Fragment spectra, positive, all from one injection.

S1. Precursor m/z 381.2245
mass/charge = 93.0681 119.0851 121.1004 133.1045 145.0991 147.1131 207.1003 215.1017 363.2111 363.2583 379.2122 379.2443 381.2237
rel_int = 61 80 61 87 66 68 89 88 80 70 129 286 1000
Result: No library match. No formula scored well. Precursor loses H2O to 363.2111. Fragments with one fitting formula: 121.1004 C9H13+, 119.0851 C9H11+. Retention time: 4.8 min.

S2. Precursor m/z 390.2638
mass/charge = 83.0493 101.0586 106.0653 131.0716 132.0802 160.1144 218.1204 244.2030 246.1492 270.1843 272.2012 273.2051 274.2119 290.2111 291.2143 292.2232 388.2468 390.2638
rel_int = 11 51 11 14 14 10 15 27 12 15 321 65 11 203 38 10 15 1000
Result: Ion C23H36NO4+, likely [M+H]+ of C23H35NO4; structure open. Retention time: 4.5 min.

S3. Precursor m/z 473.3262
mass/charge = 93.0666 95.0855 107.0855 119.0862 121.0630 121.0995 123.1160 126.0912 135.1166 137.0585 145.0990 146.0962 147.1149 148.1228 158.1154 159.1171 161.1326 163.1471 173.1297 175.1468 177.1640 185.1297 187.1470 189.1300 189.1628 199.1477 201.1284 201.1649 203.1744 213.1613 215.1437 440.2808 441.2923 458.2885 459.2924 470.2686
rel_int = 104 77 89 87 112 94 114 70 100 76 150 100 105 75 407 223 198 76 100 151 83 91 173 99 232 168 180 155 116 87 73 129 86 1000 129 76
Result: Best ion formula, uncertain: C29H45O5+. Some main peaks are unassigned, so the spectrum may be mixed. Retention time: 4.7 min.

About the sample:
Organism: Ceratotherium simum simum
Mass spectrometer: maXis
Preparation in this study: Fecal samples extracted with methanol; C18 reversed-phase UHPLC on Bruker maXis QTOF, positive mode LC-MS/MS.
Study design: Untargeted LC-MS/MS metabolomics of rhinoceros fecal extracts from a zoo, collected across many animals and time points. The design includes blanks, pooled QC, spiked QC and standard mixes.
Material: feces
Method: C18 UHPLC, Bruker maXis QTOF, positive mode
Extract: methanol
Title: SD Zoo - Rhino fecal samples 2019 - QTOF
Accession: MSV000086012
